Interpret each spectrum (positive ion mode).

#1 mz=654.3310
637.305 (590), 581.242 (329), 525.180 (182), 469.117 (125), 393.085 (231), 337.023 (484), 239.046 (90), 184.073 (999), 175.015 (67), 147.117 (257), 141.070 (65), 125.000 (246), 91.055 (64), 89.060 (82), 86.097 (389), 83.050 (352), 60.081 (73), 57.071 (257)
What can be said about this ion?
Tentative composition C33H54NO8P2+. A better scan would help confirm this. RT 8.6 min.
Peak assignments: 57.071 C4H9+; 83.050 C5H7O+; 91.055 C7H7+; 125.000 C2H6O4P+; 141.070 C11H9+; 147.117 C11H15+; 175.015 C6H8O4P+; 393.085 C15H23O8P2+; 469.117 C21H27O8P2+ (loss of C12H27N); 525.180 C25H35O8P2+ (loss of C8H19N); 581.242 C29H43O8P2+ (loss of C4H11N); 637.305 C33H51O8P2+ (loss of NH3)

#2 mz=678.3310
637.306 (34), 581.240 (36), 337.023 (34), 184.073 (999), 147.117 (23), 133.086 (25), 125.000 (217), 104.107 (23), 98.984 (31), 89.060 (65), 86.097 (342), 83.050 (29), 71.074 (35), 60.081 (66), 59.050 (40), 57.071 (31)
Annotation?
By mass alone: 89.060 C4H9O2+, 86.097 C5H12N+, 60.081 C3H10N+. RT 8.6 min.

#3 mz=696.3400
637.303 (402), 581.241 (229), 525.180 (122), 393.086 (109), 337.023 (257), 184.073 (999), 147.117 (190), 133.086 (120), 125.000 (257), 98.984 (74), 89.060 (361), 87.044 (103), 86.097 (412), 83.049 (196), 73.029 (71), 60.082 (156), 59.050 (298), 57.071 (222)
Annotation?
By mass alone: 89.060 C4H9O2+, 87.044 C4H7O2+, 86.097 C5H12N+, 73.029 C3H5O2+, 60.082 C3H10N+, 59.050 C3H7O+, 57.071 C4H9+. RT 8.6 min.

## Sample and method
Mass spectrometer: Q Exactive
Preparation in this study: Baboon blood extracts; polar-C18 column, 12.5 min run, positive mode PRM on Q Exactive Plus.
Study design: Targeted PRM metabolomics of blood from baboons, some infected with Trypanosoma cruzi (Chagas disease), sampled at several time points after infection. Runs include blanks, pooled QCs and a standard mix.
Run type: pooled QC
Method: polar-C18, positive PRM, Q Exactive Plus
Project: Massive UTEP BB Pos PRM 04192019
